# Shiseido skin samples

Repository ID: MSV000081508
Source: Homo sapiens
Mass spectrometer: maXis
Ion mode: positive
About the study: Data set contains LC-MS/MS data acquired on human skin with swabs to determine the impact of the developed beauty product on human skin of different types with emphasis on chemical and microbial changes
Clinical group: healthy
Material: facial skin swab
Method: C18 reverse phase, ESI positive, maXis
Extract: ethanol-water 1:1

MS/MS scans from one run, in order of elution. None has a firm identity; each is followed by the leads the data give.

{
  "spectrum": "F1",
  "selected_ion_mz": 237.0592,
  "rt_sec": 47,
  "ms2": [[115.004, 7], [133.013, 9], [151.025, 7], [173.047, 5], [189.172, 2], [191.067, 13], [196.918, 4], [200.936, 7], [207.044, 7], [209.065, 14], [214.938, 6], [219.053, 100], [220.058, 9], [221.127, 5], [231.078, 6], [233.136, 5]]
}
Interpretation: Reads as metal adduct ion. (p = 0.65)

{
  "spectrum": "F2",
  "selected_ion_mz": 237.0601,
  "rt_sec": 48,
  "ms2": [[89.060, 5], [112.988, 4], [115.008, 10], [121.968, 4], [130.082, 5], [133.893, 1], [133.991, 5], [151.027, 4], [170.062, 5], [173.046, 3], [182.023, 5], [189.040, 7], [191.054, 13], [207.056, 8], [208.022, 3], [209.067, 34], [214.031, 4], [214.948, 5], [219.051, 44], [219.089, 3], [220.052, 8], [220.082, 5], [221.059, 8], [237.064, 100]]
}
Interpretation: Candidate ion formulas, none certain: C8H13O8+, score 0.87. If right, neutral C8H12O8, [M+H]+. Under C8H13O8+: main product ions: 219.051 C8H11O7+, 209.067 C7H13O7+, 191.054 C7H11O6+, 189.040 C7H9O6+, 173.046 C7H9O5+, 112.988 C4HO4+, 89.060 C4H9O2+. Neutral losses: H2O to 219.051, CO to 209.067, CH2O2 to 191.054.

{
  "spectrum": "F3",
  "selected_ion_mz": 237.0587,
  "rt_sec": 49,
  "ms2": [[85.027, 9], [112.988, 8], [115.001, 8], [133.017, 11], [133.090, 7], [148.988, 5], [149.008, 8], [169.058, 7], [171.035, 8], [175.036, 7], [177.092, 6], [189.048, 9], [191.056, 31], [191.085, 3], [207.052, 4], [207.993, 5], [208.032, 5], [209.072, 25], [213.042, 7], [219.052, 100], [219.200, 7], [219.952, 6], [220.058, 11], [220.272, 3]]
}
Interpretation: Candidate ion formulas, none certain: C8H13O8+, score 0.18. By mass alone: 115.001 C4H3O4+.

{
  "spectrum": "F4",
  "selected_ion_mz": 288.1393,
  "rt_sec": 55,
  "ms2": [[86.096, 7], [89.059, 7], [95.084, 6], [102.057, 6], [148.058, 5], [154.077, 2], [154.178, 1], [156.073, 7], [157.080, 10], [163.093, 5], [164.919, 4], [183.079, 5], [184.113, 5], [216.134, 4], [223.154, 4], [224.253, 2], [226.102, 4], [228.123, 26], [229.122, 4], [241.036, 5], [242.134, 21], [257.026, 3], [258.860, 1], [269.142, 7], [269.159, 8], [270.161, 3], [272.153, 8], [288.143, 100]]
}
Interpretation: Neutral losses: CH2O2 to 242.134. By mass alone: 89.059 C4H9O2+, 86.096 C5H12N+. Commonly read as 89.059 (polyethylene glycol unit), 86.096 (leucine or isoleucine immonium), though other structures fit.

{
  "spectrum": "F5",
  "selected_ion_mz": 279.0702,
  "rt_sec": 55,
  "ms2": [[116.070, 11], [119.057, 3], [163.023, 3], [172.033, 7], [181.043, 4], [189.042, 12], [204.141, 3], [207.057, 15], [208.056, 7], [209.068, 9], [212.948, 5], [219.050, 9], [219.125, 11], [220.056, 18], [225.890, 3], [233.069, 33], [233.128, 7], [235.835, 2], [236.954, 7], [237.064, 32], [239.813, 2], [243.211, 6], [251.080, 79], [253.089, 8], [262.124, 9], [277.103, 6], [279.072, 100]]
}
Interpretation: Neutral losses: C2H4O2 to 219.050. By mass alone: 116.070 C5H10NO2+.

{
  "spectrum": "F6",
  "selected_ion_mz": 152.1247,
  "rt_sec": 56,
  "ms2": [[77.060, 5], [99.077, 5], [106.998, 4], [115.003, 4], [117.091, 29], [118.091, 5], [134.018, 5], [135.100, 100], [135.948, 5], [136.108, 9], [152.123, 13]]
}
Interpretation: Unknown.

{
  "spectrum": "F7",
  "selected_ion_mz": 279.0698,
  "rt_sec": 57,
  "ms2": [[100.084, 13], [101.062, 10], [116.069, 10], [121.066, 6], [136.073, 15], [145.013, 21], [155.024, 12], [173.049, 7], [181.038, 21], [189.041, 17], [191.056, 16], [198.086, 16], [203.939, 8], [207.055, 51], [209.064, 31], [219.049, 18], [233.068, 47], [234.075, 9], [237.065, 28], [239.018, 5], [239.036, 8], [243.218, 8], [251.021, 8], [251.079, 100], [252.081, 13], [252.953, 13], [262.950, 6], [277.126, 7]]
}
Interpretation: Neutral losses: C2H4O2 to 219.049. By mass alone: 101.062 C5H9O2+.

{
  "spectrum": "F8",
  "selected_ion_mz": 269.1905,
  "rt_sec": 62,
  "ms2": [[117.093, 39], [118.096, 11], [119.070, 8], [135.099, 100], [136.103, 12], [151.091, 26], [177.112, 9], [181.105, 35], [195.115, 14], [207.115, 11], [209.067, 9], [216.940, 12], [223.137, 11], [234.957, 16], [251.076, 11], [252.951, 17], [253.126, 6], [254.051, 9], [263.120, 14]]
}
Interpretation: Possibly a dimer of the ion at 135.099. By mass alone: 117.093 C6H13O2+.

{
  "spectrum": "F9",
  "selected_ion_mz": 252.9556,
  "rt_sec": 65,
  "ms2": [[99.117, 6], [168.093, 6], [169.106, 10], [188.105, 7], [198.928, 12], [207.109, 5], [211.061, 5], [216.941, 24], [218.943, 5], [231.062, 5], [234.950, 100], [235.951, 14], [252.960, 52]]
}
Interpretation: Reads as inorganic or metal-containing ion. (p = 0.80)

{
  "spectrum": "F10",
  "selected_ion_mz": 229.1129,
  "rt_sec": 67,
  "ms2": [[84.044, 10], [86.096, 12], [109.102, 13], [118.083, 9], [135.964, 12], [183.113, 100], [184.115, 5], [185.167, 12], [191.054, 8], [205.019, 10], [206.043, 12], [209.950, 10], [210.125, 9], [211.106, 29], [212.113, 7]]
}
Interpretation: By mass alone: 109.102 C8H13+, 86.096 C5H12N+.

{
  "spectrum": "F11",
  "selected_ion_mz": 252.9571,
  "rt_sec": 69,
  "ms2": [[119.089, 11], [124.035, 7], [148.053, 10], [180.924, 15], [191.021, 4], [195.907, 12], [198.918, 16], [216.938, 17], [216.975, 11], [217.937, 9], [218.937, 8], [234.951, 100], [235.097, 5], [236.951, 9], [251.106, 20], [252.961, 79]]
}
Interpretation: Reads as inorganic or metal-containing ion. This scan alone may not settle the call. (p = 0.62)

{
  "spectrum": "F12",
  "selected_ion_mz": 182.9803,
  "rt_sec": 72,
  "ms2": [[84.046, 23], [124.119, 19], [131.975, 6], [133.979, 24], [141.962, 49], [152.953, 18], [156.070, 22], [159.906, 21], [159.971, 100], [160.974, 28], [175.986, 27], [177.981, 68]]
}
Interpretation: Reads as inorganic or metal-containing ion. This scan alone may not settle the call. (p = 0.76)

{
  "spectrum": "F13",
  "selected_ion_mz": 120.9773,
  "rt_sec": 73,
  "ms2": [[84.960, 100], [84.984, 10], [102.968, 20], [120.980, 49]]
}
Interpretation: Reads as inorganic or metal-containing ion. This scan alone may not settle the call. (p = 0.78)

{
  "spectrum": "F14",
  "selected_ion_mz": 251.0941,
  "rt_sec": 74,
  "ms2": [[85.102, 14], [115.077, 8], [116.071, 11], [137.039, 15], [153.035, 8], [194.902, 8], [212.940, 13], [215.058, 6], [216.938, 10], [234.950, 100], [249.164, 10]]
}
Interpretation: By mass alone: 115.077 C6H11O2+, 85.102 C6H13+.

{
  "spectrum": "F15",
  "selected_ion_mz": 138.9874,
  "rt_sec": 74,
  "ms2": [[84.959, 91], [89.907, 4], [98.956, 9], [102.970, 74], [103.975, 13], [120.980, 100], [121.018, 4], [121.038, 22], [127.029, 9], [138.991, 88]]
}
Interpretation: Reads as inorganic or metal-containing ion. This scan alone may not settle the call. (p = 0.57)

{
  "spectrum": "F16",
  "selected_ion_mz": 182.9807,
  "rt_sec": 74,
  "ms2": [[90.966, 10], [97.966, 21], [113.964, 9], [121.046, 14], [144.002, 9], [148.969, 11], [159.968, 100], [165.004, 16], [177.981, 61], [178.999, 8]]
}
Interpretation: Reads as inorganic or metal-containing ion. This scan alone may not settle the call. (p = 0.54)

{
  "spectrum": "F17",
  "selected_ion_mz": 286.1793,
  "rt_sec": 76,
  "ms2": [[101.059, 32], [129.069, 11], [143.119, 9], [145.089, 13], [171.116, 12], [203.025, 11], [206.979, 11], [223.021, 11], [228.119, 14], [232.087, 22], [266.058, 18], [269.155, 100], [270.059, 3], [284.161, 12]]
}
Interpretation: Ion formula probably C18H24NO2+. This scan alone may not settle the call. (p = 0.69).
Peaks:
  101.059 C5H9O2+
  129.069 C10H9+
  171.116 C13H15+
  269.155 C18H21O2+ (loss of NH3)

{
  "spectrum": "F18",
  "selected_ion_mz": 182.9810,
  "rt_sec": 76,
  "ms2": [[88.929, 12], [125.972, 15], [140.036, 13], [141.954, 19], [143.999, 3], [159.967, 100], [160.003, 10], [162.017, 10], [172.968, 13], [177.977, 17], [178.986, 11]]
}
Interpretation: Reads as inorganic or metal-containing ion. This scan alone may not settle the call. (p = 0.70)

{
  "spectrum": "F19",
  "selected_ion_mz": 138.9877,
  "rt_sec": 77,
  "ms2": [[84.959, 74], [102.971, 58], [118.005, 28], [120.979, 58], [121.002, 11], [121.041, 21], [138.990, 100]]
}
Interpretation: Reads as inorganic or metal-containing ion. (p = 0.80)
